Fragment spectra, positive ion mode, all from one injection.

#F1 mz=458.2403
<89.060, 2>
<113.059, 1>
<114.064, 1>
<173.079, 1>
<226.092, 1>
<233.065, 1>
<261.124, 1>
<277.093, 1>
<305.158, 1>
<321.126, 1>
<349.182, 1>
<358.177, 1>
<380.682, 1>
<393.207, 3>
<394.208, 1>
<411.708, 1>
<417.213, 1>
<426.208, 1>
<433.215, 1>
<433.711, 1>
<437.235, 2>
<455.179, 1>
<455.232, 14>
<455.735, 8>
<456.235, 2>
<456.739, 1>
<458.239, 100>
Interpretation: Small ions: 114.064 C4H8N3O+, 113.059 C6H9O2+, 89.060 C4H9O2+. Elutes at 210 s.

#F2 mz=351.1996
<89.058, 100> [C4H9O2+]
<133.084, 99> [C6H13O3+]
<177.112, 26> [C8H17O4+]
<180.084, 18>
<217.097, 17>
<227.058, 21>
<234.075, 16>
<283.012, 14>
<287.153, 15>
<293.174, 13>
<347.172, 14>
<349.181, 53>
Interpretation: Tentative composition C16H31O8+. Elutes at 213 s.

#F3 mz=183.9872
<61.010, 5>
<102.032, 4>
<108.001, 23> [C6H4S+•]
<122.005, 34> [C6H4NS+ loss of CH2OS]
<138.967, 15>
<165.977, 100> [C7H4NS2+ loss of H2O]
<166.984, 13> [C7H5NS2+•]
<167.974, 8>
Interpretation: [M+H]+ of C7H5NOS2; best candidate, uncertain: 2-hydroxysulfanyl-1,3-benzothiazole, OSc1nc2ccccc2s1. Elutes at 247 s.
Ranked candidates for C7H5NOS2 [M+H]+: 2-hydroxysulfanyl-1,3-benzothiazole, OSc1nc2ccccc2s1, p=0.60; other, p=0.40

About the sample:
Source: Homo sapiens
MS platform: maXis
Treatment: before probiotic supplement
Clinical group: pregnant
Material: vaginal swab
Method: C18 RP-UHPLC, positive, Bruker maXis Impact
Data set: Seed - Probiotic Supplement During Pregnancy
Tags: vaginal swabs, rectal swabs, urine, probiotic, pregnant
